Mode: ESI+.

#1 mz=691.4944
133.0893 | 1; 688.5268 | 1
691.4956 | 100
Tentative composition C35H72NaO11+. This ion alone may not settle the call. Observed at 10.0 min.

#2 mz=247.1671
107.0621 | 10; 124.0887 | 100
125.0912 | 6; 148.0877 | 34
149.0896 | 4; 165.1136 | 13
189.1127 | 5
Tentative composition C12H19N6+. Estimated probability 0.74. Observed at 14.3 min.
Peaks: 107.0621: C6H7N2+; 124.0887: C6H10N3+; 148.0877: C8H10N3+ (C4H9N3 lost); 165.1136: C8H13N4+ (C4H6N2 lost); 189.1127: C10H13N4+ (C2H6N2 lost)

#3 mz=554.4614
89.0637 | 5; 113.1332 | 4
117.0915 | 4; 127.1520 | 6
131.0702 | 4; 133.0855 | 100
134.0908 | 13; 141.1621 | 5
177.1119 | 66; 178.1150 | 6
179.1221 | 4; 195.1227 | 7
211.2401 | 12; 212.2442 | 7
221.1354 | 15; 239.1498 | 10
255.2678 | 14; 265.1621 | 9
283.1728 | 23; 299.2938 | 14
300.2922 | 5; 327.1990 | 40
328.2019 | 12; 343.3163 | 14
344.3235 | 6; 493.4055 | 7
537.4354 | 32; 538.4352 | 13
[M+NH4]+ of C29H60O8; a weak lead is CCCCCCCCCCCCCCCOCCOCCOCCOCCOCCOCCOCCO or something close to it. Estimated probability 0.54. Observed at 10.1 min.
Peaks: 113.1332: C8H17+; 117.0915: C6H13O2+; 131.0702: C6H11O3+; 141.1621: C10H21+; 195.1227: C8H19O5+; 211.2401: C15H31+; 239.1498: C10H23O6+; 255.2678: C17H35O+; 265.1621: C12H25O6+; 283.1728: C12H27O7+; 299.2938: C19H39O2+; 300.2922: C18H38NO2+; 327.1990: C14H31O8+; 493.4055: C27H57O7+ (C2H7NO lost); 537.4354: C29H61O8+ (NH3 lost); 538.4352: C28H60NO8+ (CH4 lost)
Structure candidates for C29H60O8 [M+NH4]+, most likely first: CCCCCCCCCCCCCCCOCCOCCOCCOCCOCCOCCOCCO, p=0.54; not listed, p=0.46

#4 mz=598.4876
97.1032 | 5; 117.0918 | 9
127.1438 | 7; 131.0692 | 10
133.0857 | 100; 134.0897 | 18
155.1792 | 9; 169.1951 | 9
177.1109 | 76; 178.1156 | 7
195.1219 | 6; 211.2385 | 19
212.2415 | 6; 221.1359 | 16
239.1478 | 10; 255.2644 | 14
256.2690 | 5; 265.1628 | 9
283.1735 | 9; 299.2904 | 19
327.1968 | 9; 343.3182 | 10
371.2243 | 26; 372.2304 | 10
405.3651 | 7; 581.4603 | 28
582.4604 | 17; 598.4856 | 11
[M+NH4]+ of C31H64O9; a weak lead is CCCCCCCCCCCCCCCOCCOCCOCCOCCOCCOCCOCCOCCO or something close to it. Likely class: Organooxygen compounds. Estimated probability 0.51. Observed at 10.1 min.
Peaks: 117.0918: C6H13O2+; 131.0692: C6H11O3+; 155.1792: C11H23+; 169.1951: C12H25+; 195.1219: C8H19O5+; 239.1478: C10H23O6+; 265.1628: C12H25O6+; 283.1735: C12H27O7+; 371.2243: C16H35O9+; 581.4603: C31H65O9+ (NH3 lost); 582.4604: C30H64NO9+ (CH4 lost); 598.4856: C31H68NO9+ (precursor)
Structure candidates for C31H64O9 [M+NH4]+, most likely first: CCCCCCCCCCCCCCCOCCOCCOCCOCCOCCOCCOCCOCCO, p=0.41; not listed, p=0.59

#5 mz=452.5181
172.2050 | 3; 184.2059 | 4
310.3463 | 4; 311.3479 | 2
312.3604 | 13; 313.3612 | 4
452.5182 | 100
[M]+ of C31H66N; a weak lead is tris-decyl(methyl)azanium, CCCCCCCCCC[N+](C)(CCCCCCCCCC)CCCCCCCCCC or something close to it. Likely class: Organonitrogen compounds. Estimated probability 0.59. Observed at 11.2 min.
Peaks: 172.2050: C11H26N+; 184.2059: C12H26N+; 310.3463: C21H44N+; 312.3604: C21H46N+; 452.5182: C31H66N+ (precursor)
Structure candidates for C31H66N [M]+, most likely first: tris-decyl(methyl)azanium, CCCCCCCCCC[N+](C)(CCCCCCCCCC)CCCCCCCCCC, p=0.59; decyl-dimethyl-nonadecylazanium, CCCCCCCCCCCCCCCCCCC[N+](C)(C)CCCCCCCCCC, p=0.09; not listed, p=0.32

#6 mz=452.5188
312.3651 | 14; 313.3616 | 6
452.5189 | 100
[M]+ of C31H66N; a weak lead is tris-decyl(methyl)azanium, CCCCCCCCCC[N+](C)(CCCCCCCCCC)CCCCCCCCCC or something close to it. This scan alone may not settle the call. Estimated probability 0.54. Observed at 11.2 min.
Peaks: 312.3651: C21H46N+; 452.5189: C31H66N+ (precursor)
Structure candidates for C31H66N [M]+, most likely first: tris-decyl(methyl)azanium, CCCCCCCCCC[N+](C)(CCCCCCCCCC)CCCCCCCCCC, p=0.54; decyl-dimethyl-nonadecylazanium, CCCCCCCCCCCCCCCCCCC[N+](C)(C)CCCCCCCCCC, p=0.08; not listed, p=0.38

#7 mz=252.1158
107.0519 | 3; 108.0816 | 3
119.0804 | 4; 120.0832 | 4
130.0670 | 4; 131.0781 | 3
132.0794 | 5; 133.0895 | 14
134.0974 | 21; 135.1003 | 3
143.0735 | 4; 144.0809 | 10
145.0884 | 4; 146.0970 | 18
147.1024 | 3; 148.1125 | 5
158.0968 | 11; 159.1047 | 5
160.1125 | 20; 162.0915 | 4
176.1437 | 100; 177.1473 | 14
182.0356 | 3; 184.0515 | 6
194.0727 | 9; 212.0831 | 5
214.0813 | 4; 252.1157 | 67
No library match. Formula candidates: C12H18N3OS+ (84% of fragment height). Fragments with one fitting formula: 158.0968 C11H12N+. Observed at 14.2 min.

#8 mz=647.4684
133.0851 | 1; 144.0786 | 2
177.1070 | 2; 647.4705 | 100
Ion C33H68NaO10+, likely [M+Na]+ of C33H68O10; structure open. This scan alone may not settle the call. Estimated probability 0.72. Observed at 10.0 min.
Structure candidates for C33H68O10 [M+Na]+, most likely first: CCCCCCCCCCCCCCCOCCOCCOCCOCCOCCOCCOCCOCCOCCO, p=0.17; CCCCCCCCCCCCOCC(C)OCC(C)OCC(C)OCCOCCOCCOCCOCCOCCO, p=0.07; CCCCCCCCCCCCCOCCOCCOCCOCCOCCOCCOCCOCCOCCOCC, p=0.06; not listed, p=0.70

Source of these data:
Organism listed for the study: Homo sapiens
MS platform: maXis
Material: child mattress dust
Health: asthma
Project: Mattress Dust
